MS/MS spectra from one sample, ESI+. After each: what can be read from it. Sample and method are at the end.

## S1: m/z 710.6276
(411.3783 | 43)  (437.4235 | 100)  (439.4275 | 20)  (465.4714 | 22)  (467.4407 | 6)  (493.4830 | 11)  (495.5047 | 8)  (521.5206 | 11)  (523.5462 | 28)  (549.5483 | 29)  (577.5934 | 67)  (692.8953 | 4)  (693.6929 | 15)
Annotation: Composition C43H84NO6+; not identified further. This scan alone may not settle the call. RT 25.4 min.

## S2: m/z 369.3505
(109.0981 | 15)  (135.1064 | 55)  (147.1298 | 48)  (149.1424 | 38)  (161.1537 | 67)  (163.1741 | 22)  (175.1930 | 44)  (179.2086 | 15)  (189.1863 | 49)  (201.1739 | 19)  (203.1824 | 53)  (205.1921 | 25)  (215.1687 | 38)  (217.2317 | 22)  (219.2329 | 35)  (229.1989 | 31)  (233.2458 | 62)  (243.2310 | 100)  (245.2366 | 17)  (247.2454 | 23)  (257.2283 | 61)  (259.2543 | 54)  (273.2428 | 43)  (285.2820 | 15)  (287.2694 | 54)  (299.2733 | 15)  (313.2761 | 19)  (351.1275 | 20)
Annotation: Best ion formula, uncertain: C27H45+. This scan alone may not settle the call. Much of the strong signal is not assigned to this ion. RT 25.5 min.

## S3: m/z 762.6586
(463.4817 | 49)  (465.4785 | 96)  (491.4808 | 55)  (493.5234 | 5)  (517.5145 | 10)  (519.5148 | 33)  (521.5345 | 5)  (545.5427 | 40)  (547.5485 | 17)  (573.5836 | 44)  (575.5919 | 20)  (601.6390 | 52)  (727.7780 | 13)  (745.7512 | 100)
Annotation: Composition C47H88NO6+; not identified further. This scan alone may not settle the call. RT 25.5 min.

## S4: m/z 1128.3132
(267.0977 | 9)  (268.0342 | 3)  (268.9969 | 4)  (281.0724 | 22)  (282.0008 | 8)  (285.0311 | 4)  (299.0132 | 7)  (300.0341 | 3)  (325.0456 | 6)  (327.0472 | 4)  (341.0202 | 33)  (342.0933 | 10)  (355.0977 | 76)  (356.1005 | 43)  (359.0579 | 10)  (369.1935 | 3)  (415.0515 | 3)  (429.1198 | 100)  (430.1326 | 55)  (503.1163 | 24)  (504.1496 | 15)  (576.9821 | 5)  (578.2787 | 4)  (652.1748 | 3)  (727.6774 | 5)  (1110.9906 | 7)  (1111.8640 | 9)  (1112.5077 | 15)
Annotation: Likely siloxane background ion. This scan alone may not settle the call. Estimated probability 0.93. RT 25.6 min.

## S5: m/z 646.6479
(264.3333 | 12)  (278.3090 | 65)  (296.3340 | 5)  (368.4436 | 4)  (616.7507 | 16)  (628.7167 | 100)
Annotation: Composition C43H84NO2+; not identified further. This scan alone may not settle the call. Much of the strong signal is not assigned to this ion. RT 25.6 min.

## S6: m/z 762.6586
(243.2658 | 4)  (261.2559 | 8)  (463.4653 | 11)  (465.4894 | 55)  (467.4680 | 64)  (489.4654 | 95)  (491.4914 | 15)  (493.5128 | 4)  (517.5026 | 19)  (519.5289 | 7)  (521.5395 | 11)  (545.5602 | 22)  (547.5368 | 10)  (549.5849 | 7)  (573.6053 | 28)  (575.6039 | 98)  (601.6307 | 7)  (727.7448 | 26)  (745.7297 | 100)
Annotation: Best ion formula, uncertain: C47H88NO6+. This scan alone may not settle the call. RT 25.7 min.

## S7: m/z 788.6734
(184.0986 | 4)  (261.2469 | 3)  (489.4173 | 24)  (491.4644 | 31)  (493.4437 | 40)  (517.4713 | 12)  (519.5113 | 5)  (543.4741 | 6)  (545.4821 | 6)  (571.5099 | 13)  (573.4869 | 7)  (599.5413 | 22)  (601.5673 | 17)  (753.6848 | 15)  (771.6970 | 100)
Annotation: Best ion formula, uncertain: C49H90NO6+. This scan alone may not settle the call. RT 25.7 min.

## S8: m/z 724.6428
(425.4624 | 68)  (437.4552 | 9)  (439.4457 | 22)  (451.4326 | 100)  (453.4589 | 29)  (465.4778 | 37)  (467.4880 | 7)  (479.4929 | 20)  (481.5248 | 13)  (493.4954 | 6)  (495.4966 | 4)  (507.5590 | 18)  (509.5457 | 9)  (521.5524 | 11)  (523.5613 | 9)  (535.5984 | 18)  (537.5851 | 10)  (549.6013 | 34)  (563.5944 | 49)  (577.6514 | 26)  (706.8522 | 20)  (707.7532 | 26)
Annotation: Composition C44H86NO6+; not identified further. This scan alone may not settle the call. RT 25.8 min.

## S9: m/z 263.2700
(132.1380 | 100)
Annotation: Best ion formula, uncertain: C14H35N2O2+. Estimated probability 0.74. RT 25.8 min.
Annotated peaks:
  132.1380 = C7H18NO+

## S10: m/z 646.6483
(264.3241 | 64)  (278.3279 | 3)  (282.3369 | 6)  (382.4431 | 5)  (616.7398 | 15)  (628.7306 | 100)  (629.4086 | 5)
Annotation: Composition C43H84NO2+; not identified further. This scan alone may not settle the call. Much of the strong signal is not assigned to this ion. RT 25.8 min.

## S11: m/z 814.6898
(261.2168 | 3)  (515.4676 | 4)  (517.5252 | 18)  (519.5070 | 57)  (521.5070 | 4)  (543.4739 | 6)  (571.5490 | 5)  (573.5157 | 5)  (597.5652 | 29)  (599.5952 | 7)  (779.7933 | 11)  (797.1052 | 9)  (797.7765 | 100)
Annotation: Composition C51H92NO6+; not identified further. This scan alone may not settle the call. Much of the strong signal is not assigned to this ion. RT 25.8 min.

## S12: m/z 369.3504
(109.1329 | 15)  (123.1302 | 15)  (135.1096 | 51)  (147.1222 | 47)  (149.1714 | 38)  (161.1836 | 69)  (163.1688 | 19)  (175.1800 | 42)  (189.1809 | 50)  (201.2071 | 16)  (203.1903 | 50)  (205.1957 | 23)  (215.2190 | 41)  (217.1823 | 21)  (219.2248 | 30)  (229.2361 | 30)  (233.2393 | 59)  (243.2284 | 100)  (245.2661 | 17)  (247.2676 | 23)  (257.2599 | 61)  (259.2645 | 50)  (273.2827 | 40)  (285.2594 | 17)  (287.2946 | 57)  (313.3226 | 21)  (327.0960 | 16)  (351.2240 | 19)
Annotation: Composition C27H45+; not identified further. This scan alone may not settle the call. Much of the strong signal is not assigned to this ion. RT 25.8 min.

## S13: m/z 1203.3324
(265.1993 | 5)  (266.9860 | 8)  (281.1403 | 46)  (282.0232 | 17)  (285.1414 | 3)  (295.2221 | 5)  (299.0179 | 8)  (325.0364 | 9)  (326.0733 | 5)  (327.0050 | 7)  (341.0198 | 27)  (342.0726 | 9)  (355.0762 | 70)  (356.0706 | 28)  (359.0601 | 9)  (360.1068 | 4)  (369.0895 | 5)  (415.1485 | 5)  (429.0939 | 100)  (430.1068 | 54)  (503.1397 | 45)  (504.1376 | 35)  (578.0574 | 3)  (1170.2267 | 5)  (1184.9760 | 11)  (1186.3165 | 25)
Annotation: Likely siloxane background ion. This scan alone may not settle the call. Estimated probability 0.93. RT 25.9 min.

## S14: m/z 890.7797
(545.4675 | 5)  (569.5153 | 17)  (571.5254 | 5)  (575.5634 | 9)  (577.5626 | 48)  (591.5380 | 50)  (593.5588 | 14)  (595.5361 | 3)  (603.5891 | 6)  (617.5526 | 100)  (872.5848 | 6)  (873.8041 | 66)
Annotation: Composition C55H104NO7+; not identified further. This scan alone may not settle the call. RT 25.9 min.

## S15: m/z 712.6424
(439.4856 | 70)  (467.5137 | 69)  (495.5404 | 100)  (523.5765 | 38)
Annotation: Composition C43H86NO6+; not identified further. This scan alone may not settle the call. RT 26.0 min.

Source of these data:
Sample origin: Homo sapiens
Instrument: LTQ Velos ETD
Method: LC-MS/MS lipidomics, positive mode
Material: blood plasma
Study: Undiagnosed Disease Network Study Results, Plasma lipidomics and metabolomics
